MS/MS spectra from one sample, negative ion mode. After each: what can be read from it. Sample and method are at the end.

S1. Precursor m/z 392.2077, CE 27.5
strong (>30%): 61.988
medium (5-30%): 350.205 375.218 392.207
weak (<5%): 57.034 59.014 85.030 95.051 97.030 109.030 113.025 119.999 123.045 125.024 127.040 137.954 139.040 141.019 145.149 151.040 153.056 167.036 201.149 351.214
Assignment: Ion formula probably C21H30NO6-. Confidence 0.83.

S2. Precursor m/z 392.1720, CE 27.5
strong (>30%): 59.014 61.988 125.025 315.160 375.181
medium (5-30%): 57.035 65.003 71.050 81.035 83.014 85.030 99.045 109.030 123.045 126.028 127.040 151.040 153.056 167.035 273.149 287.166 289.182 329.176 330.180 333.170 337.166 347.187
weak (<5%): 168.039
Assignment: Ranked ion formulas (unconfirmed): C20H26NO7- (score 0.76, explains 82%). If C20H26NO7-: main product ions: 337.166 C18H25O6-, 333.170 C19H25O5-, 315.160 C19H23O4-, 289.182 C18H25O3-, 287.166 C18H23O3-, 167.035 C8H7O4-, 153.056 C8H9O3-, 151.040 C8H7O3-, 127.040 C6H7O3-, 125.025 C6H5O3-, 123.045 C7H7O2-, 109.030 C6H5O2-, 99.045 C5H7O2-, 85.030 C4H5O2-, 83.014 C4H3O2-, 81.035 C5H5O-, 71.050 C4H7O-, 65.003 C4HO-, 59.014 C2H3O2-, 57.035 C3H5O-. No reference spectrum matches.

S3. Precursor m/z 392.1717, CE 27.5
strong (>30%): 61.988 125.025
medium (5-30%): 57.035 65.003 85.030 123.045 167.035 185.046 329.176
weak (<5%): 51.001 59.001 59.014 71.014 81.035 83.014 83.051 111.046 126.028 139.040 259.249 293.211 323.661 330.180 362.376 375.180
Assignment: Ranked ion formulas (unconfirmed): C20H26NO7- (score 0.90, explains 86%). If C20H26NO7-: fragment formulas: 185.046 C8H9O5-, 167.035 C8H7O4-, 125.025 C6H5O3-, 123.045 C7H7O2-, 85.030 C4H5O2-, 83.014 C4H3O2-, 65.003 C4HO-, 59.014 C2H3O2-, 57.035 C3H5O-. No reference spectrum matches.

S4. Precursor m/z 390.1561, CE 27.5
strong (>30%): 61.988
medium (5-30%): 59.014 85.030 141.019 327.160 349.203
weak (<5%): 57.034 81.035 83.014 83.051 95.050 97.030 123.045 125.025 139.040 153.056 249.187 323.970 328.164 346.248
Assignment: Ion formula probably C20H24NO7-. Confidence 0.58.
Fragment ions: 59.014: C2H3O2-; 85.030: C4H5O2-; 141.019: C6H5O4-

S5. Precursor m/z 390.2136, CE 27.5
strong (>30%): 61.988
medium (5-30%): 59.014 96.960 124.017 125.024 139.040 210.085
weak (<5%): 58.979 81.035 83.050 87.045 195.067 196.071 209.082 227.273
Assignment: Ranked ion formulas (unconfirmed): C18H32NO8- (score 0.90, explains 76%). If C18H32NO8-: main product ions: 139.040 C7H7O3-, 125.024 C6H5O3-, 59.014 C2H3O2-. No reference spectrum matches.

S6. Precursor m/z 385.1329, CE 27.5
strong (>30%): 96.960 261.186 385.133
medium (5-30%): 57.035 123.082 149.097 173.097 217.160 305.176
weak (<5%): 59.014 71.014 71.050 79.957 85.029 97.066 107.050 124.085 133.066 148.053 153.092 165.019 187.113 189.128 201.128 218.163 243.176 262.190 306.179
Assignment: Losses from the precursor: SO3 to 305.176. Ranked ion formulas (unconfirmed): C18H25O7S- (score 0.82, explains 88%). The first would be C18H26O7S as [M-H]-. If C18H25O7S-: peaks explained: 305.176 C18H25O4-, 261.186 C17H25O2-, 217.160 C15H21O-, 187.113 C13H15O-, 173.097 C12H13O-, 149.097 C10H13O-, 123.082 C8H11O-, 96.960 HO4S-, 59.014 C2H3O2-, 57.035 C3H5O-. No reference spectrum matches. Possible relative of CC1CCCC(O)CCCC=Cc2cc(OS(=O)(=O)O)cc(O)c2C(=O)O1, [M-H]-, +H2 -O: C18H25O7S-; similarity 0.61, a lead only.

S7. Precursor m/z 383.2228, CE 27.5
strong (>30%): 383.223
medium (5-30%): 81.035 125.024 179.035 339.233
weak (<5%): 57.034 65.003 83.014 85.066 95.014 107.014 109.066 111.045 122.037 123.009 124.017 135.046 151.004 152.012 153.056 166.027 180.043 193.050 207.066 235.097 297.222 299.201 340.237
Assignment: [M-H]- of C24H32O4; a weak lead is CCC=CCC=CCC=CCC=CCCCCC(=O)c1c(O)cc(O)cc1O or something close to it. Likely class: Organooxygen compounds. Confidence 0.50.
Fragment ions: 57.034: C3H5O-; 65.003: C4HO-; 81.035: C5H5O-; 83.014: C4H3O2-; 85.066: C5H9O-; 95.014: C5H3O2-; 109.066: C7H9O-; 111.045: C6H7O2-; 122.037: C7H6O2-•; 124.017: C6H4O3-•; 125.024: C6H5O3-; 135.046: C8H7O2-; 152.012: C7H4O4-•; 153.056: C8H9O3-; 166.027: C8H6O4-•; 179.035: C9H7O4-; 180.043: C9H8O4-•; 193.050: C10H9O4-; 207.066: C11H11O4-; 235.097: C13H15O4-; 299.201: C20H27O2- (C4H4O2 lost); 339.233: C23H31O2- (CO2 lost); 383.223: C24H31O4- (precursor)

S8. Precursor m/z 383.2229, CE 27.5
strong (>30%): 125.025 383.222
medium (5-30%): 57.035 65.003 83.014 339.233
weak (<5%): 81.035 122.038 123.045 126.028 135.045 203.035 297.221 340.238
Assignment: [M-H]- of C24H32O4; a weak lead is CCC=CCC=CCC=CCC=CCCCCC(=O)c1c(O)cc(O)cc1O or something close to it. Likely class: Organooxygen compounds. Confidence 0.68.
Fragment ions: 57.035: C3H5O-; 65.003: C4HO-; 83.014: C4H3O2-; 125.025: C6H5O3-; 339.233: C23H31O2- (CO2 lost); 383.222: C24H31O4- (precursor)
Candidates for C24H32O4 [M-H]-, with the chance of each: CCC=CCC=CCC=CCC=CCCCCC(=O)c1c(O)cc(O)cc1O (0.68); none of these (0.32)

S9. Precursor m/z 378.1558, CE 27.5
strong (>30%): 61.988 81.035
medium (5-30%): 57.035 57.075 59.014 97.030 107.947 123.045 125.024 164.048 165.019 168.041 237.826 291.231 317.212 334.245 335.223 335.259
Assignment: Ion formula probably C19H24NO7-. Confidence 0.60.
Fragment ions: 57.035: C3H5O-; 59.014: C2H3O2-; 81.035: C5H5O-; 97.030: C5H5O2-; 123.045: C7H7O2-; 125.024: C6H5O3-; 164.048: C9H8O3-•; 165.019: C8H5O4-

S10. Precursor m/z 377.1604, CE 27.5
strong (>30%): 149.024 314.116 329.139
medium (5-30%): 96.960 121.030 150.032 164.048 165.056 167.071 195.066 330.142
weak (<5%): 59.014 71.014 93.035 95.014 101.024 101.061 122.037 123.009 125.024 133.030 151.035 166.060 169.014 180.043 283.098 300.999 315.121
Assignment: Tentatively 4,7,9,9'-Tetrahydroxy-3,3'-dimethoxy-8-O-4'-neolignan, COc1cc(C(O)C(CO)Oc2ccc(CCCO)cc2OC)ccc1O (C20H26O7, [M-H]-). Confidence 0.64.
Fragment ions: 121.030: C7H5O2-; 149.024: C8H5O3-; 150.032: C8H6O3-•; 164.048: C9H8O3-•; 165.056: C9H9O3-; 167.071: C9H11O3-; 195.066: C10H11O4-; 314.116: C18H18O5-•; 329.139: C19H21O5- (CH4O2 lost)
Candidates for C20H26O7 [M-H]-, with the chance of each: 4,7,9,9'-Tetrahydroxy-3,3'-dimethoxy-8-O-4'-neolignan, COc1cc(C(O)C(CO)Oc2ccc(CCCO)cc2OC)ccc1O (0.64); COc1cc(CCCO)ccc1Oc1cc(C(O)CCO)cc(OC)c1O (0.03); none of these (0.33)

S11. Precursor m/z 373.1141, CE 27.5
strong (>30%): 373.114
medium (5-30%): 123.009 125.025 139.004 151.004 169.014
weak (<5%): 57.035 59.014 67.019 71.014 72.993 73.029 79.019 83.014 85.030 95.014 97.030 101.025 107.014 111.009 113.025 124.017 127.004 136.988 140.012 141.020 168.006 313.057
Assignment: [M-H]- of C16H22O10; a weak lead is CC(C)OC1OC(COC(=O)c2cc(O)c(O)c(O)c2)C(O)C(O)C1O or something close to it. Likely class: Benzene and substituted derivatives. Confidence 0.51.
Fragment ions: 57.035: C3H5O-; 59.014: C2H3O2-; 67.019: C4H3O-; 71.014: C3H3O2-; 72.993: C2HO3-; 73.029: C3H5O2-; 79.019: C5H3O-; 83.014: C4H3O2-; 85.030: C4H5O2-; 95.014: C5H3O2-; 97.030: C5H5O2-; 101.025: C4H5O3-; 111.009: C5H3O3-; 113.025: C5H5O3-; 124.017: C6H4O3-•; 125.025: C6H5O3-; 127.004: C5H3O4-; 140.012: C6H4O4-•; 141.020: C6H5O4-; 168.006: C7H4O5-•; 169.014: C7H5O5-; 313.057: C13H13O9- (C3H8O lost); 373.114: C16H21O10- (precursor)
Candidates for C16H22O10 [M-H]-, with the chance of each: CC(C)OC1OC(COC(=O)c2cc(O)c(O)c(O)c2)C(O)C(O)C1O (0.15); CCCOC1OC(COC(=O)c2cc(O)c(O)c(O)c2)C(O)C(O)C1O (in silico) (0.04); none of these (0.81)

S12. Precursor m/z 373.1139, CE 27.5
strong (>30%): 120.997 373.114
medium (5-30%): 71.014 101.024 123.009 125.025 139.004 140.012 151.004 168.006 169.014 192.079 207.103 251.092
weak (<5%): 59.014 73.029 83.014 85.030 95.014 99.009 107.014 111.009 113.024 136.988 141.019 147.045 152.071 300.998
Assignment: C16H21O10-; most likely C16H22O10 as [M-H]-. No structure assigned. Confidence 0.94.
Fragment ions: 59.014: C2H3O2-; 71.014: C3H3O2-; 73.029: C3H5O2-; 83.014: C4H3O2-; 85.030: C4H5O2-; 95.014: C5H3O2-; 99.009: C4H3O3-; 101.024: C4H5O3-; 111.009: C5H3O3-; 113.024: C5H5O3-; 125.025: C6H5O3-; 140.012: C6H4O4-•; 141.019: C6H5O4-; 147.045: C9H7O2-; 168.006: C7H4O5-•; 169.014: C7H5O5-; 192.079: C11H12O3-•; 207.103: C12H15O3-; 251.092: C13H15O5-; 373.114: C16H21O10- (precursor)
Candidates for C16H22O10 [M-H]-, with the chance of each: CC(C)OC1OC(COC(=O)c2cc(O)c(O)c(O)c2)C(O)C(O)C1O (0.15); CCCOC1OC(COC(=O)c2cc(O)c(O)c(O)c2)C(O)C(O)C1O (in silico) (0.04); none of these (0.81)

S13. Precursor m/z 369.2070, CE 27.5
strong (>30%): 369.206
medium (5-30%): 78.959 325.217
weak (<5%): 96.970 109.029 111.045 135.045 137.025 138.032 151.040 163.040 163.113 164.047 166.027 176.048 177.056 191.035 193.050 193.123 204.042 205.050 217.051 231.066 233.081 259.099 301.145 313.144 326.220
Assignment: C23H29O4-; most likely C23H30O4 as [M-H]-. No structure assigned. Confidence 0.94.
Fragment ions: 109.029: C6H5O2-; 111.045: C6H7O2-; 135.045: C8H7O2-; 137.025: C7H5O3-; 138.032: C7H6O3-•; 151.040: C8H7O3-; 163.040: C9H7O3-; 163.113: C11H15O-; 164.047: C9H8O3-•; 166.027: C8H6O4-•; 176.048: C10H8O3-•; 177.056: C10H9O3-; 191.035: C10H7O4-; 193.050: C10H9O4-; 193.123: C12H17O2-; 204.042: C11H8O4-•; 205.050: C11H9O4-; 217.051: C12H9O4-; 231.066: C13H11O4-; 259.099: C15H15O4-; 301.145: C18H21O4- (C5H8 lost); 313.144: C19H21O4- (C4H8 lost); 369.206: C23H29O4- (precursor)

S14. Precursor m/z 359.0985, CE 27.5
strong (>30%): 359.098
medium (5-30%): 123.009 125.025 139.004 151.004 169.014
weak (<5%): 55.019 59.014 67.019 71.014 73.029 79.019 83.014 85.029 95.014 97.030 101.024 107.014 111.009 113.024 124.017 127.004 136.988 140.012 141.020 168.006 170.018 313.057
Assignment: [M-H]- of C15H20O10; a weak lead is CCOC1OC(COC(=O)c2cc(O)c(O)c(O)c2)C(O)C(O)C1O or something close to it. Confidence 0.51.
Fragment ions: 55.019: C3H3O-; 59.014: C2H3O2-; 67.019: C4H3O-; 71.014: C3H3O2-; 73.029: C3H5O2-; 79.019: C5H3O-; 83.014: C4H3O2-; 85.029: C4H5O2-; 95.014: C5H3O2-; 97.030: C5H5O2-; 101.024: C4H5O3-; 111.009: C5H3O3-; 113.024: C5H5O3-; 124.017: C6H4O3-•; 125.025: C6H5O3-; 127.004: C5H3O4-; 140.012: C6H4O4-•; 141.020: C6H5O4-; 168.006: C7H4O5-•; 169.014: C7H5O5-; 313.057: C13H13O9- (C2H6O lost); 359.098: C15H19O10- (precursor)

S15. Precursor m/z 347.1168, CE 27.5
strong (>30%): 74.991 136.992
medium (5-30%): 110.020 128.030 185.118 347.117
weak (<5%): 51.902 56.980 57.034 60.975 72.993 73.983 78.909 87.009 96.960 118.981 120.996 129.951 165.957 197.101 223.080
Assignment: Ranked ion formulas (unconfirmed): C15H23O7S- (score 0.81, explains 91%). The first would be C15H24O7S as [M-H]-. If C15H23O7S-: peaks explained: 185.118 C10H17O3-, 136.992 C3H5O4S-, 74.991 C2H3OS-. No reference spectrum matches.

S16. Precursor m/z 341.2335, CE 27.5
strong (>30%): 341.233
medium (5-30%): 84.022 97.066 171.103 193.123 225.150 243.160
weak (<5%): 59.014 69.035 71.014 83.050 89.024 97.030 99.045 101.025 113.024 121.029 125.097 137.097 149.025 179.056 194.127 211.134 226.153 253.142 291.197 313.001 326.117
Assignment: A weak lead: FA 18:2;O3 methyl ester, C19H34O5, [M-H]-. Confidence 0.56.
Fragment ions: 59.014: C2H3O2-; 69.035: C4H5O-; 71.014: C3H3O2-; 83.050: C5H7O-; 89.024: C3H5O3-; 97.030: C5H5O2-; 97.066: C6H9O-; 99.045: C5H7O2-; 101.025: C4H5O3-; 113.024: C5H5O3-; 121.029: C7H5O2-; 125.097: C8H13O-; 137.097: C9H13O-; 149.025: C8H5O3-; 171.103: C9H15O3-; 193.123: C12H17O2-; 211.134: C12H19O3-; 225.150: C13H21O3-; 243.160: C13H23O4- (C6H10O lost); 291.197: C18H27O3- (CH6O2 lost); 341.233: C19H33O5- (precursor)

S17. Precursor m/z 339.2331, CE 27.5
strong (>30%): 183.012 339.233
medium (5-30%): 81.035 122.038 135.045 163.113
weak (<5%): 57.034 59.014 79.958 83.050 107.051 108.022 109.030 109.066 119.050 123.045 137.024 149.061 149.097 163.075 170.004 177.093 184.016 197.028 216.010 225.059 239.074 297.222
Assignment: Ion formula probably C23H31O2-. This spectrum alone may not be enough to confirm it.

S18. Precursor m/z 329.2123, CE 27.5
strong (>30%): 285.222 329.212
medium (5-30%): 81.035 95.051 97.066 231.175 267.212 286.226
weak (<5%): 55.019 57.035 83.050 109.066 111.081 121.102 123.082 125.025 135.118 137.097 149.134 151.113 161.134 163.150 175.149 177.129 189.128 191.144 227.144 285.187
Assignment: C21H29O3-; most likely C21H30O3 as [M-H]-. No structure assigned. Confidence 0.98.
Fragment ions: 57.035: C3H5O-; 81.035: C5H5O-; 83.050: C5H7O-; 95.051: C6H7O-; 97.066: C6H9O-; 137.097: C9H13O-; 231.175: C16H23O- (C5H6O2 lost); 267.212: C20H27- (CH2O3 lost); 285.187: C19H25O2- (C2H4O lost); 285.222: C20H29O- (CO2 lost); 329.212: C21H29O3- (precursor)
Candidates for C21H30O3 [M-H]-, with the chance of each: CC=C(C)C1C(C)=CC2C(O)CCC(C)C2C1=CC=CCC(=O)O (0.30); CC=C(C)C1C(C)CC2CC(=O)CC(C)C2C1C=CC=CC(=O)O (in silico) (0.03); none of these (0.67)

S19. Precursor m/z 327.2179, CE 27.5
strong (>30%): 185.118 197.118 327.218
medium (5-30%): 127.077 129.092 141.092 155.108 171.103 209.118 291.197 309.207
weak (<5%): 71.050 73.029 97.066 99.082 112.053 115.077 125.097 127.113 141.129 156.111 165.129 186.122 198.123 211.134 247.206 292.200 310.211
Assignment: A weak lead: FA 18:2;O3, C18H32O5, [M-H]-. Confidence 0.78.
Fragment ions: 73.029: C3H5O2-; 97.066: C6H9O-; 99.082: C6H11O-; 115.077: C6H11O2-; 127.077: C7H11O2-; 129.092: C7H13O2-; 141.092: C8H13O2-; 155.108: C9H15O2-; 165.129: C11H17O-; 171.103: C9H15O3-; 185.118: C10H17O3-; 197.118: C11H17O3-; 209.118: C12H17O3-; 211.134: C12H19O3-; 291.197: C18H27O3- (2 H2O lost); 309.207: C18H29O4- (H2O lost); 327.218: C18H31O5- (precursor)

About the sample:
Species named by the depositors: Syzygium hancei
Mass spectrometer: Q Exactive
Project: Reference metabolome of Syzygium hancei, several tissues, redundant spectra removed
